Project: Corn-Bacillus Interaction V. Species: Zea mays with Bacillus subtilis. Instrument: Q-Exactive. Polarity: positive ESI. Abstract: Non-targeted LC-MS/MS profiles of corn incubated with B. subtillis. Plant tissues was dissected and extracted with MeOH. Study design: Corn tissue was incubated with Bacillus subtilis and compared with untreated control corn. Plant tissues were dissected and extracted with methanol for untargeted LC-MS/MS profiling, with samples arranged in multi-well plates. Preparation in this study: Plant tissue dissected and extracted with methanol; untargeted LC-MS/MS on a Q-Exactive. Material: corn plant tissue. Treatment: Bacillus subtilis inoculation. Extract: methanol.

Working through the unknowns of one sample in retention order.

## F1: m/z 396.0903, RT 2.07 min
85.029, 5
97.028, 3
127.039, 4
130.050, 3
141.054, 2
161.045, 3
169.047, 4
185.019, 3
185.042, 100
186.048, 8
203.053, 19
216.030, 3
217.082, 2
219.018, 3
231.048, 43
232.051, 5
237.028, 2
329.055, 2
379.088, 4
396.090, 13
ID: [M+Na]+ of C15H19NO10; probably DIMBOA + O-Hex, COc1ccc2c(c1)OC(OC1OC(CO)C(O)C(O)C1O)C(=O)N2O or a near isomer. Estimated probability 0.84.
Possible structures for C15H19NO10 [M+Na]+ (probability): DIMBOA + O-Hex, COc1ccc2c(c1)OC(OC1OC(CO)C(O)C(O)C1O)C(=O)N2O, p=84%; not listed, p=16%
Peaks: 85.029 C4H5O2+; 169.047 C6H10NaO4+; 185.042 C6H10NaO5+; 203.053 C6H12NaO6+; 231.048 C7H12NaO7+; 396.090 precursor

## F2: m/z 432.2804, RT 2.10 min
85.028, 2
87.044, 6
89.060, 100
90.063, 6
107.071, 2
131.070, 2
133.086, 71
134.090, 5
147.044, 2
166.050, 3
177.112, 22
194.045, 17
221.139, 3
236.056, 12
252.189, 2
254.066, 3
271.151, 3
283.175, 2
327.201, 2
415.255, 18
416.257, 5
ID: [M+NH4]+ of C18H38O10, probably Nonaethylene glycol, OCCOCCOCCOCCOCCOCCOCCOCCOCCO. Class: Organooxygen compounds. Estimated probability 0.86.
Possible structures for C18H38O10 [M+NH4]+ (probability): Nonaethylene glycol, OCCOCCOCCOCCOCCOCCOCCOCCOCCO, p=86%; not listed, p=14%
Peaks: 87.044 C4H7O2+; 89.060 C4H9O2+ (piece *CCOCCO); 177.112 C8H17O4+ (piece *CCOCCOCCOCCO); 415.255 C18H39O10+ (NH3 lost)

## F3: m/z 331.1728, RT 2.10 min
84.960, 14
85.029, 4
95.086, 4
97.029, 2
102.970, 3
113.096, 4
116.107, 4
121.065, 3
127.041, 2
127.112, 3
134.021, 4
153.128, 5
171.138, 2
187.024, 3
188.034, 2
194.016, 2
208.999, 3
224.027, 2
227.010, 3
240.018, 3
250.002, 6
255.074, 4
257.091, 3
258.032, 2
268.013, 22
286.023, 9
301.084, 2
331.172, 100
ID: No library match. No confident formula. Low-mass fragments fit 153.128 C10H17O+, 121.065 C8H9O+, 97.029 C5H5O2+, 95.086 C7H11+, 85.029 C4H5O2+.

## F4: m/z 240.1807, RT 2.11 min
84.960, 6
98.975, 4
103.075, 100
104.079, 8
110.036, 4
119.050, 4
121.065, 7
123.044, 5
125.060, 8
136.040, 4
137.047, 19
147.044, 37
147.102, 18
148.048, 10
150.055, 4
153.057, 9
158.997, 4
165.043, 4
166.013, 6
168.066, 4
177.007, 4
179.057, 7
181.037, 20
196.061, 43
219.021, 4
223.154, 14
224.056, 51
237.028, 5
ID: [M+NH4]+ of C10H22O5: Tetraglyme, COCCOCCOCCOCCOC. Much of the strong signal is not assigned to this ion.

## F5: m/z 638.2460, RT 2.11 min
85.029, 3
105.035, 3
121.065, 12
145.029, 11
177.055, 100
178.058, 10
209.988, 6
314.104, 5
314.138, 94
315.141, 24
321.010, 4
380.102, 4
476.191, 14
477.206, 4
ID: Best ion formula, uncertain: C30H40NO14+. Estimated probability 0.51.
Peaks: 121.065 C8H9O+; 145.029 C9H5O2+; 177.055 C10H9O3+; 209.988 C4H4NO9+; 314.104 C17H16NO5+; 314.138 C18H20NO4+; 476.191 C24H30NO9+

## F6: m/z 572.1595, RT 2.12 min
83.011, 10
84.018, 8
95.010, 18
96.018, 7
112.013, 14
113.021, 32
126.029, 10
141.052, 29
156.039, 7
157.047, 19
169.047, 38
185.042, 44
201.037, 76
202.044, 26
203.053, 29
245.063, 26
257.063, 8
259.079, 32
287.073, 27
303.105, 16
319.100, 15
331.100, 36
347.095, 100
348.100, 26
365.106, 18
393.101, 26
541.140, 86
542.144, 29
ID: Best ion formula, uncertain: C22H31NNaO15+. Estimated probability 0.64.
Peaks: 83.011 C2H4NaO2+; 95.010 C3H4NaO2+; 113.021 C3H6NaO3+; 141.052 C5H10NaO3+; 157.047 C5H10NaO4+; 169.047 C6H10NaO4+; 185.042 C6H10NaO5+; 201.037 C6H10NaO6+; 203.053 C6H12NaO6+; 245.063 C8H14NaO7+; 257.063 C9H14NaO7+; 259.079 C9H16NaO7+; 287.073 C10H16NaO8+; 303.105 C11H20NaO8+; 319.100 C11H20NaO9+; 331.100 C12H20NaO9+; 541.140 C21H28NNaO14+•

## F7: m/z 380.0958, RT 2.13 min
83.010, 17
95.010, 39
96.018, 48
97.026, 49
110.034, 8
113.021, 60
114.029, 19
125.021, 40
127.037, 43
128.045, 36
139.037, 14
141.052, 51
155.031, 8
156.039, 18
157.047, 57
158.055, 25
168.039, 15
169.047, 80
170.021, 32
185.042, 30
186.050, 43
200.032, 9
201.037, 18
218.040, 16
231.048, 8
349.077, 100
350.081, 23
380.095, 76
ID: C15H19NNaO9+; most likely C15H19NO9 as [M+Na]+. No structure assigned. Estimated probability 0.81.
Possible structures for C15H19NO9 [M+Na]+ (probability): CON1C(=O)C(OC2OC(CO)C(O)C(O)C2O)Oc2ccccc21, p=45%; not listed, p=55%
Peaks: 83.010 C2H4NaO2+; 95.010 C3H4NaO2+; 97.026 C3H6NaO2+; 113.021 C3H6NaO3+; 125.021 C4H6NaO3+; 127.037 C4H8NaO3+; 139.037 C5H8NaO3+; 141.052 C5H10NaO3+; 155.031 C5H8NaO4+; 157.047 C5H10NaO4+; 169.047 C6H10NaO4+; 170.021 C8H5NNaO2+; 185.042 C6H10NaO5+; 200.032 C9H7NNaO3+; 201.037 C6H10NaO6+; 231.048 C7H12NaO7+; 349.077 C14H16NNaO8+•; 380.095 precursor

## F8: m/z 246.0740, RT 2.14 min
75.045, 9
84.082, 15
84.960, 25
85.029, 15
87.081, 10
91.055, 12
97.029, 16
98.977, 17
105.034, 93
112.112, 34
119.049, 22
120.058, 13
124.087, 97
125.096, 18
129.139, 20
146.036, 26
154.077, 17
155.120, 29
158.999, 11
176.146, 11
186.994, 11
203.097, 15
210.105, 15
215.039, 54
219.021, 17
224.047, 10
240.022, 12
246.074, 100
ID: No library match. No confident formula. Low-mass fragments fit 91.055 C7H7+, 87.081 C5H11O+, 85.029 C4H5O2+, 75.045 C3H7O2+.

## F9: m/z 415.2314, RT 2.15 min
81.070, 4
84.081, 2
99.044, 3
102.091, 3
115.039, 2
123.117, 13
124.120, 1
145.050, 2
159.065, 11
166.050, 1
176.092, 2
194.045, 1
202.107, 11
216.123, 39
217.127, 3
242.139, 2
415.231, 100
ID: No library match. No confident formula. Low-mass fragments fit 123.117 C9H15+, 115.039 C5H7O3+, 84.081 C5H10N+, 81.070 C6H9+.

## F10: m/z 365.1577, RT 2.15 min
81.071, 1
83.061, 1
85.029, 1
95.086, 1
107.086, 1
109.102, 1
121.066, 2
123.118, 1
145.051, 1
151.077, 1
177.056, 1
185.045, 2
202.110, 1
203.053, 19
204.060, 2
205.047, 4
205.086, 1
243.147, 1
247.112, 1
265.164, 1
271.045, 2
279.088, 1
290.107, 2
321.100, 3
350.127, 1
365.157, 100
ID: C17H26NaO7+; most likely C17H26O7 as [M+Na]+. No structure assigned. Estimated probability 0.89.
Possible structures for C17H26O7 [M+Na]+ (probability): CC(C)(CCc1ccc(O)cc1)OC1OC(CO)C(O)C(O)C1O, p=25%; Jasmolone glucoside, CCC=CCC1=C(C)C(OC2OC(CO)C(O)C(O)C2O)CC1=O, p=4%; not listed, p=71%
Peaks: 123.118 C9H15+; 185.045 C8H9O5+; 203.053 C6H12NaO6+; 205.047 C9H10NaO4+; 205.086 C12H13O3+; 365.157 precursor

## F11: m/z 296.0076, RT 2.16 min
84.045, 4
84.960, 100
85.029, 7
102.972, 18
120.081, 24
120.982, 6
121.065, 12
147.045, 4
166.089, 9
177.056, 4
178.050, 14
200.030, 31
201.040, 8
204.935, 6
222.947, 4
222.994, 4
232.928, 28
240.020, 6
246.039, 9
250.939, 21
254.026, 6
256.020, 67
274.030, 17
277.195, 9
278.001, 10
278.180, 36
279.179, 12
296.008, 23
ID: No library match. No confident formula. Low-mass fragments fit 85.029 C4H5O2+.

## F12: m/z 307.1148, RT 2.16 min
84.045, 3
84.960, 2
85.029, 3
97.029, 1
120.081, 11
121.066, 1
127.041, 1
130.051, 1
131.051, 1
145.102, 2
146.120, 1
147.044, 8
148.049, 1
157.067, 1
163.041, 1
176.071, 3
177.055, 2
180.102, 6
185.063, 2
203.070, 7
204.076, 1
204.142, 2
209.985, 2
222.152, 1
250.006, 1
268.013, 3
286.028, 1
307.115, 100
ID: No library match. No confident formula. Low-mass fragments fit 145.102 C11H13+, 120.081 C8H10N+, 97.029 C5H5O2+, 85.029 C4H5O2+, 84.045 C4H6NO+.

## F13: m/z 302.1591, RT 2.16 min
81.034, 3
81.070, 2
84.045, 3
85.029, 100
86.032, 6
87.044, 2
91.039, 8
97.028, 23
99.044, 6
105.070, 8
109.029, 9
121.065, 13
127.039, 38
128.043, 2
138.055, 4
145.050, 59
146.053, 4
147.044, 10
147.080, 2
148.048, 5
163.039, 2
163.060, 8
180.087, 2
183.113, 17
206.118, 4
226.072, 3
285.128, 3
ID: [M+NH4]+ of C14H20O6; probably Phenylethyl 2-Glucoside, OCC1OC(OCCc2ccccc2)C(O)C(O)C1O or a near isomer. Class: Organooxygen compounds. Estimated probability 0.89.
Possible structures for C14H20O6 [M+NH4]+ (probability): Phenylethyl 2-Glucoside, OCC1OC(OCCc2ccccc2)C(O)C(O)C1O, p=89%; not listed, p=11%
Peaks: 85.029 C4H5O2+; 91.039 C3H7O3+; 97.028 C5H5O2+; 99.044 C5H7O2+; 105.070 C8H9+; 109.029 C6H5O2+; 121.065 C8H9O+; 127.039 C6H7O3+; 145.050 C6H9O4+; 147.044 C9H7O2+; 163.060 C6H11O5+

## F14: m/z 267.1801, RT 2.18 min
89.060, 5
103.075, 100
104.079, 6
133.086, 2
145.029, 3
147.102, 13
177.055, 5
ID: [M+H]+ of C12H26O6, probably 2,5,8,11,14,17-Hexaoxaoctadecane, COCCOCCOCCOCCOCCOC. Class: Organooxygen compounds. Estimated probability 0.73.
Possible structures for C12H26O6 [M+H]+ (probability): 2,5,8,11,14,17-Hexaoxaoctadecane, COCCOCCOCCOCCOCCOC, p=73%; not listed, p=27%
Peaks: 89.060 C4H9O2+ (piece *COCCOC); 103.075 C5H11O2+ (piece *CCOCCOC); 147.102 C7H15O3+ (piece *CCOCCOCCOC)

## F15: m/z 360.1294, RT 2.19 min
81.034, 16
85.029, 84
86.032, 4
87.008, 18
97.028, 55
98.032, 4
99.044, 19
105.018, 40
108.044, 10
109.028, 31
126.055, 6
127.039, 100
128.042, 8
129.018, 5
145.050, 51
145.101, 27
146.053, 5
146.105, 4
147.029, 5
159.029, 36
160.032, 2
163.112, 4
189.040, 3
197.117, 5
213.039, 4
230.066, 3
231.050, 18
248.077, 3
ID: [M+NH4]+ of C15H18O9; probably O=C(O)CC(=O)OCC1OC(Oc2ccccc2)C(O)C(O)C1O or a near isomer. Estimated probability 0.72.
Possible structures for C15H18O9 [M+NH4]+ (probability): O=C(O)CC(=O)OCC1OC(Oc2ccccc2)C(O)C(O)C1O, p=72%; not listed, p=28%
Peaks: 81.034 C5H5O+; 85.029 C4H5O2+; 87.008 C3H3O3+; 97.028 C5H5O2+; 99.044 C5H7O2+; 105.018 C3H5O4+; 109.028 C6H5O2+; 127.039 C6H7O3+; 129.018 C5H5O4+; 145.050 C6H9O4+; 145.101 C11H13+; 147.029 C5H7O5+; 159.029 C6H7O5+; 197.117 C11H17O3+; 231.050 C9H11O7+

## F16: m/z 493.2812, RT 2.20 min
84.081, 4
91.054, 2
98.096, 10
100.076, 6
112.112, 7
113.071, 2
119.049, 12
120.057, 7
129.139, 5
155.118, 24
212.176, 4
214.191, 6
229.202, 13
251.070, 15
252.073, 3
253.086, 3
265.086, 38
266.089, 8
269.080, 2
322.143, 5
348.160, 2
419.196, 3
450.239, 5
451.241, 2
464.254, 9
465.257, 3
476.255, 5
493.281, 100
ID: [M+H]+ of C28H36N4O4; a weak lead is O=C1C2c3cc(ccc3OC2c2ccc(O)cc2)C2CC(O)=NCCCN1CCCCNCCCN2 or something close to it. Class: 2-arylbenzofuran flavonoids. Estimated probability 0.52.
Possible structures for C28H36N4O4 [M+H]+ (probability): O=C1C2c3cc(ccc3OC2c2ccc(O)cc2)C2CC(O)=NCCCN1CCCCNCCCN2, p=35%; O=C1CC2NCCCNCCCCN(CCCN1)C(=O)C=Cc1ccc(O)c(c1)Oc1ccc2cc1, p=12%; O=C1CC2NCCCNCCCCN(CCCN1)C(=O)C1c3c(cccc32)OC1c1ccc(O)cc1, p=11%; O=C1CC2NCCCCNCCCN(CCCN1)C(=O)C1c3cc2ccc3OC1c1ccc(O)cc1, p=6%; not listed, p=36%
Peaks: 84.081 C5H10N+; 91.054 C7H7+; 98.096 C6H12N+; 100.076 C5H10NO+; 112.112 C7H14N+; 113.071 C5H9N2O+; 119.049 C8H7O+; 120.057 C8H8O+•; 129.139 C7H17N2+; 155.118 C8H15N2O+; 212.176 C11H22N3O+; 214.191 C11H24N3O+; 229.202 C11H25N4O+; 251.070 C16H11O3+; 253.086 C16H13O3+; 265.086 C17H13O3+; 269.080 C16H13O4+; 322.143 C20H20NO3+; 348.160 C22H22NO3+; 419.196 C25H27N2O4+ (C3H10N2 lost); 450.239 C26H32N3O4+ (C2H5N lost); 464.254 C27H34N3O4+ (CH3N lost); 476.255 C28H34N3O4+ (NH3 lost); 493.281 precursor

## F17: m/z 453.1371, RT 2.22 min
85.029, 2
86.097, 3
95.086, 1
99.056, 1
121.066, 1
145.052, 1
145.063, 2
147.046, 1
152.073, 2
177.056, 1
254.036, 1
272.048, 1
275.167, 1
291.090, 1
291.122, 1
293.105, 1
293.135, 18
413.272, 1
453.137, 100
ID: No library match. No confident formula. Low-mass fragments fit 86.097 C5H12N+, 85.029 C4H5O2+.

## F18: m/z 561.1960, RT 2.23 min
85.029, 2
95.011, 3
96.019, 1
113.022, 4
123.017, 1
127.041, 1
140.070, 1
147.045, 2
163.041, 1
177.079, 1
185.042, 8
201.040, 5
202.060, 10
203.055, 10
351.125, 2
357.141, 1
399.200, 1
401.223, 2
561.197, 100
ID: [M+Na]+ of C26H34O12; a weak lead is COc1cc(C(OC2OC(CO)C(O)C(O)C2O)C(CO)Oc2ccc(C=CCO)cc2OC)ccc1O or something close to it. Class: Organooxygen compounds. Estimated probability 0.52.
Possible structures for C26H34O12 [M+Na]+ (probability): COc1cc(C(OC2OC(CO)C(O)C(O)C2O)C(CO)Oc2ccc(C=CCO)cc2OC)ccc1O, p=23%; COc1ccc(C(OC2OC(CO)C(O)C(O)C2O)C(CO)Oc2ccc(C=CCO)cc2OC)cc1O, p=10%; Citrusin A, COc1cc(C=CCO)ccc1OC(CO)C(O)c1ccc(OC2OC(CO)C(O)C(O)C2O)c(OC)c1, p=6%; COc1cc(C(O)C(COC2OC(CO)C(O)C(O)C2O)Oc2ccc(C=CCO)cc2OC)ccc1O, p=5%; not listed, p=56%
Peaks: 85.029 C4H5O2+; 95.011 C3H4NaO2+; 185.042 C6H10NaO5+; 201.040 C8H9O6+; 202.060 C10H11NaO3+•; 203.055 C8H11O6+; 351.125 C12H24NaO10+; 357.141 C13H25O11+; 561.197 precursor

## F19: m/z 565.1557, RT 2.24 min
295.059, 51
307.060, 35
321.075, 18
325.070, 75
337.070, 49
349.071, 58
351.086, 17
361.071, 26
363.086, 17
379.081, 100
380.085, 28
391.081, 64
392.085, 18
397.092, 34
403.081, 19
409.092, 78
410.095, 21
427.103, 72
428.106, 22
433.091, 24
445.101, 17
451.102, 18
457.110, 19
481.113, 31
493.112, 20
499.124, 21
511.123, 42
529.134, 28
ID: Composition C26H29O14+; not identified further. Class: Flavonoids. Estimated probability 1.00.
Peaks: 295.059 C17H11O5+; 307.060 C18H11O5+; 321.075 C19H13O5+; 325.070 C18H13O6+; 337.070 C19H13O6+; 351.086 C20H15O6+; 397.092 C21H17O8+; 403.081 C23H15O7+; 427.103 C22H19O9+; 433.091 C24H17O8+; 451.102 C24H19O9+; 457.110 C23H21O10+; 481.113 C25H21O10+ (CH8O4 lost); 493.112 C26H21O10+ (H8O4 lost); 499.124 C25H23O11+ (CH6O3 lost); 511.123 C26H23O11+ (3 H2O lost); 529.134 C26H25O12+ (2 H2O lost)
